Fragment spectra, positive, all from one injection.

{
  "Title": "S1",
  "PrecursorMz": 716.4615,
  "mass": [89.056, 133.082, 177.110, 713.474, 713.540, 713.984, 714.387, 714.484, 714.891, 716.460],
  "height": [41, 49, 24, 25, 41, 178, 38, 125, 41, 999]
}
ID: Ion formula probably C34H70NO12S+. A better scan would help confirm this. RT = 5.4 min

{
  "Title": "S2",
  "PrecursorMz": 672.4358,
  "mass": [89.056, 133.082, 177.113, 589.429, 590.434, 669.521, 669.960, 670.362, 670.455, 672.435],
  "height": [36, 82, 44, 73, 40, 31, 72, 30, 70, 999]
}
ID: Formula: undetermined. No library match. RT = 5.4 min

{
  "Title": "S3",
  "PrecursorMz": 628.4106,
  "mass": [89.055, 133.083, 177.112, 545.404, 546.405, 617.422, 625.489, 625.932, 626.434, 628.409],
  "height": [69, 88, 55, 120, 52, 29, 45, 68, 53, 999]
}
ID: Formula: undetermined. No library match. RT = 5.5 min

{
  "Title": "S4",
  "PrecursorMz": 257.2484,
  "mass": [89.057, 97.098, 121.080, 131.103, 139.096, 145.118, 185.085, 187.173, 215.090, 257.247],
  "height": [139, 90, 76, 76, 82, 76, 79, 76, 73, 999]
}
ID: Ion formula C16H33O2+; adduct and structure open. A better scan would help confirm this. RT = 5.5 min

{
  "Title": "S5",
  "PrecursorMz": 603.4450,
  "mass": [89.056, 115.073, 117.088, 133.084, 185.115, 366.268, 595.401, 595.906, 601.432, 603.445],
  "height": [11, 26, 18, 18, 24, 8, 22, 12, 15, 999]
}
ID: Ion formula C31H64NaO9+; adduct and structure open. Another ion of the same compound would help confirm this. RT = 5.5 min

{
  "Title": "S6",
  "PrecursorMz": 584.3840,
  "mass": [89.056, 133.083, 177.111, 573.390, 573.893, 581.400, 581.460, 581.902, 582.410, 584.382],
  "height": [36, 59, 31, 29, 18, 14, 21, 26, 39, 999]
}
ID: Formula: undetermined. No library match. RT = 5.5 min

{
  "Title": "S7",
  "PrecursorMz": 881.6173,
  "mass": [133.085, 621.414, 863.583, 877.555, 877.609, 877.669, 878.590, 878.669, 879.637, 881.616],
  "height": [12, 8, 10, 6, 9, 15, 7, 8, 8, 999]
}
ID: Ion formula probably C44H90NaO15+. Another ion of the same compound would help confirm this. RT = 5.6 min

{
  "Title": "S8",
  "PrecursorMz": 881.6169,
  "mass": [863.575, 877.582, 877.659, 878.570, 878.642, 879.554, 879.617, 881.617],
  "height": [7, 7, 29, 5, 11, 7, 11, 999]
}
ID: Ion formula probably C44H90NaO15+. Another ion of the same compound would help confirm this. RT = 5.6 min

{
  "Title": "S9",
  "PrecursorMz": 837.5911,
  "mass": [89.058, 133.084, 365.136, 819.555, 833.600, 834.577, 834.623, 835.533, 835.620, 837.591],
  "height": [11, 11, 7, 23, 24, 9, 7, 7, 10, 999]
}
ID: Ion formula probably C42H86NaO14+. Another ion of the same compound would help confirm this. RT = 5.6 min

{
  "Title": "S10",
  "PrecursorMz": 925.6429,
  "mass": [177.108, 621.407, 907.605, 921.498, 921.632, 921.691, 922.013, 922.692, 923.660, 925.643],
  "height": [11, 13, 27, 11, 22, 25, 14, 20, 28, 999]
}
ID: Ion formula probably C46H94NaO16+. Another ion of the same compound would help confirm this. RT = 5.6 min

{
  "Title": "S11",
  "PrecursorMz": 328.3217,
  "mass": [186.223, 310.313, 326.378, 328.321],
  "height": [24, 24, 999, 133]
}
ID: Ion formula probably C20H42NO2+. Some main peaks are unassigned, so the spectrum may be mixed. RT = 5.6 min

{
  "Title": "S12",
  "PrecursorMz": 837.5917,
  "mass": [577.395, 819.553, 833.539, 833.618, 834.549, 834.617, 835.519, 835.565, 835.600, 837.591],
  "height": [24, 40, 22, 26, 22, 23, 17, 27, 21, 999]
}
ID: Ion formula probably C42H86NaO14+. Another ion of the same compound would help confirm this. RT = 5.6 min

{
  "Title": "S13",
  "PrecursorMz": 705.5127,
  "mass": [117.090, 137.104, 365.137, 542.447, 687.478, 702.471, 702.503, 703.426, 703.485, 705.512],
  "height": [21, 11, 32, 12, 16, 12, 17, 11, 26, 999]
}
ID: Ion formula probably C36H74NaO11+. Another ion of the same compound would help confirm this. RT = 5.6 min

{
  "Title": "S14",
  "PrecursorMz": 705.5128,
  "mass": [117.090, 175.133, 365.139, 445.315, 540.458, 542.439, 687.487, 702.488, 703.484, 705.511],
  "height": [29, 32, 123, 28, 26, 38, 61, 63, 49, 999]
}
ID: Ion formula probably C36H74NaO11+. Another ion of the same compound would help confirm this. RT = 5.7 min

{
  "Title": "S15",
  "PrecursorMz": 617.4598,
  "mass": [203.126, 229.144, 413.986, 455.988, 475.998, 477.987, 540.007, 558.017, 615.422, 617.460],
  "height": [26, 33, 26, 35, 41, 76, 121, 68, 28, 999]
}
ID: Ion formula probably C32H66NaO9+. Another ion of the same compound would help confirm this. RT = 5.7 min

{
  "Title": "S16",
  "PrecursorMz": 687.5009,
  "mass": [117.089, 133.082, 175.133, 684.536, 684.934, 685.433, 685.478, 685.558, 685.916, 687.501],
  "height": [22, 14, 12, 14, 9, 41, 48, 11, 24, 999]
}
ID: Ion formula probably C36H72NaO10+. Another ion of the same compound would help confirm this. RT = 5.7 min

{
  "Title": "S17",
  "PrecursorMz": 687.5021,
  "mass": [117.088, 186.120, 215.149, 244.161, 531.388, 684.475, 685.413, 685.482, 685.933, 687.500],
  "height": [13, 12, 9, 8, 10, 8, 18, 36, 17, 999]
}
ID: Ion formula probably C36H72NaO10+. Another ion of the same compound would help confirm this. RT = 5.7 min

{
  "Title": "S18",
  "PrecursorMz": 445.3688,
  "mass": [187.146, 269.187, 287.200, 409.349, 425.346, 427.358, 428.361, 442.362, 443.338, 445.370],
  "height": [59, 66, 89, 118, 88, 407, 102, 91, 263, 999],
  "annotation": ["C14H19+", "", "C19H27O2+ (C10H22O lost)", "C29H45O+ (2 H2O lost)", "", "C29H47O2+ (H2O lost)", "", "", "", "C29H49O3+ (precursor)"]
}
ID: Ion formula probably C29H49O3+. RT = 5.7 min

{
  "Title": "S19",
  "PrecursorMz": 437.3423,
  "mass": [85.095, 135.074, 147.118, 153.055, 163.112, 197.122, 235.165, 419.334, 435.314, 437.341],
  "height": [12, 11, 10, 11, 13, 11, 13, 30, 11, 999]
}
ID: Ion formula probably C30H45O2+. A better scan would help confirm this. RT = 5.8 min

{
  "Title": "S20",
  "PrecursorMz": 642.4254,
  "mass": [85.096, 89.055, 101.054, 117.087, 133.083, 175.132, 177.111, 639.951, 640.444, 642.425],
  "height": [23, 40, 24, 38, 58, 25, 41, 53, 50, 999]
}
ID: Formula: undetermined. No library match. RT = 5.8 min

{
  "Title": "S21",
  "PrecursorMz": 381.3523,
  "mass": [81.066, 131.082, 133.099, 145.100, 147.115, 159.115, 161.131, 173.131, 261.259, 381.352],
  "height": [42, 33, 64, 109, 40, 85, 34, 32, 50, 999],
  "annotation": ["", "", "C10H13+", "C11H13+", "C11H15+", "C12H15+", "C12H17+", "C13H17+", "C19H33+ (C9H12 lost)", "C28H45+ (precursor)"]
}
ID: Ion formula probably C28H45+. A better scan would help confirm this. RT = 5.8 min

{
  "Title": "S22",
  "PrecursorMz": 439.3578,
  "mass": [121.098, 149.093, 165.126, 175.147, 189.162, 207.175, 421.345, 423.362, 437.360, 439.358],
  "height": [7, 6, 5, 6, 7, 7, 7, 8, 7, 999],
  "annotation": ["", "", "C11H17O+", "C13H19+", "C14H21+", "C14H23O+", "C30H45O+ (H2O lost)", "", "", "C30H47O2+ (precursor)"]
}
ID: Ion formula probably C30H47O2+. RT = 5.9 min.
Chance of each structure: CC1(C)C=C2C3CCC4C5(C)C6OC6C(=O)C(C)(C)C5CCC4(C)C3(C)CCC2(C)CC1 as [M+H]+ 0.13; 16-Deoxysaikogenin F, CC1(C)CCC23CCC4(C)C5(C)CCC6C(C)(CO)C(O)CCC6(C)C5C=CC4(OC2)C3C1 as [M+H-H2O]+ 0.07; CC1=CCC2(C=O)CCC3(C)C(CCC4C5(C)CCC(=O)C(C)(C)C5CCC43C)C2C1C as [M+H]+ 0.03; other 0.77

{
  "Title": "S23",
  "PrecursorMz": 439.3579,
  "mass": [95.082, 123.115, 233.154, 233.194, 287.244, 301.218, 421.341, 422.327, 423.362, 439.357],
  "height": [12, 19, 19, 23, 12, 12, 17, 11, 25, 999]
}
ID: Ion formula probably C30H47O2+. RT = 5.9 min

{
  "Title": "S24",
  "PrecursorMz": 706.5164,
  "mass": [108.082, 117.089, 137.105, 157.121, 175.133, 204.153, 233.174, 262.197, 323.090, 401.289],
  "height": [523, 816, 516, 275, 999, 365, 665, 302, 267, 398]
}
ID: Ion formula probably C41H73NO6P+. Another ion of the same compound would help confirm this. RT = 5.9 min

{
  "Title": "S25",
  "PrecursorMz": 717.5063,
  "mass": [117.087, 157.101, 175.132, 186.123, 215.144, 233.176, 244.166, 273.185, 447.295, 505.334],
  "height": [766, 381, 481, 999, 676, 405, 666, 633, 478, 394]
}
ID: Formula: undetermined. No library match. RT = 5.9 min

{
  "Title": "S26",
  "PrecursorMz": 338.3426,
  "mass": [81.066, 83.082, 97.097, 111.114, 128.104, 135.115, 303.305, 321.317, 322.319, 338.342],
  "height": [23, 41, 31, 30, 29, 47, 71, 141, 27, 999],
  "annotation": ["", "", "", "", "", "C10H15+", "C22H39+ (H2O + NH3 lost)", "C22H41O+ (NH3 lost)", "", "C22H44NO+ (precursor)"]
}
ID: A weak lead: FA 22:1 amide, C22H43NO, [M+H]+. RT = 5.9 min

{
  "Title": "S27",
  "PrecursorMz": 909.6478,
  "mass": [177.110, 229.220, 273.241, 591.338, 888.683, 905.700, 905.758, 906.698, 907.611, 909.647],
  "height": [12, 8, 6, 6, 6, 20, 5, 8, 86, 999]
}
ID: Ion formula probably C46H94NaO15+. Another ion of the same compound would help confirm this. RT = 6.0 min

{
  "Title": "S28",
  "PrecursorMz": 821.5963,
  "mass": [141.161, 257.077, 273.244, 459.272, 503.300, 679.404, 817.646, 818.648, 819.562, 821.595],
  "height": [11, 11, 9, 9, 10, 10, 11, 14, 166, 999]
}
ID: Ion formula probably C42H86NaO13+. Another ion of the same compound would help confirm this. RT = 6.0 min

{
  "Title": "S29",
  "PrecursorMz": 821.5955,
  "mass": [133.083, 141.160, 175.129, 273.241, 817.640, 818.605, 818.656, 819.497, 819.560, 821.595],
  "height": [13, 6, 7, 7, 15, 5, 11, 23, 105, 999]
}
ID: Ion formula probably C42H86NaO13+. Another ion of the same compound would help confirm this. RT = 6.0 min

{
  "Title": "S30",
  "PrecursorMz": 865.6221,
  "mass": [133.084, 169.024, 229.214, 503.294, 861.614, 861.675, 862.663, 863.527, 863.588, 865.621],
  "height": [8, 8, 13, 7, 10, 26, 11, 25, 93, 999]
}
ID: Ion formula probably C44H90NaO14+. Another ion of the same compound would help confirm this. RT = 6.0 min

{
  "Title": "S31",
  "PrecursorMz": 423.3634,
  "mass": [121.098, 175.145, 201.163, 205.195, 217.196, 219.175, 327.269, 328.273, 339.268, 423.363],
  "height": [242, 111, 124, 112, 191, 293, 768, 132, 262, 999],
  "annotation": ["", "", "C15H21+", "C15H25+", "C16H25+", "C15H23O+", "C23H35O+ (C7H12 lost)", "", "C24H35O+ (C6H12 lost)", "C30H47O+ (precursor)"]
}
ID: Likely formula C30H46O ([M+H]+, ion C30H47O+). RT = 6.0 min

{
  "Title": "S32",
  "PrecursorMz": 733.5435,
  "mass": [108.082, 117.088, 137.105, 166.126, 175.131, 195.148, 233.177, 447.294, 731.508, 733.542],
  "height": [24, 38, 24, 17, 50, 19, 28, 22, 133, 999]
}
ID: Ion formula probably C38H78NaO11+. Another ion of the same compound would help confirm this. RT = 6.0 min

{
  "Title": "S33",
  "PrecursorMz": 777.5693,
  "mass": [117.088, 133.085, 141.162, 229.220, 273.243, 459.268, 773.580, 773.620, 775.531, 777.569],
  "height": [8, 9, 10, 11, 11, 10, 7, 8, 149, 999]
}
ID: Ion formula probably C40H82NaO12+. Another ion of the same compound would help confirm this. RT = 6.0 min

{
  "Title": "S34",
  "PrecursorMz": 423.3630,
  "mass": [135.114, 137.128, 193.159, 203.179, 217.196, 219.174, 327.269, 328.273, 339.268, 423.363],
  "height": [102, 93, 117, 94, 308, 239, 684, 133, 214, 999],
  "annotation": ["", "", "C13H21O+", "C15H23+", "C16H25+", "C15H23O+", "C23H35O+ (C7H12 lost)", "", "C24H35O+ (C6H12 lost)", "C30H47O+ (precursor)"]
}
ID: Likely formula C30H46O ([M+H]+, ion C30H47O+). RT = 6.0 min

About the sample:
Organism or sample type: Homo sapiens
MS platform: maXis
Sample metadata: clinical group: healthy; material: skin
Dataset: DrugMetabolism
Tags: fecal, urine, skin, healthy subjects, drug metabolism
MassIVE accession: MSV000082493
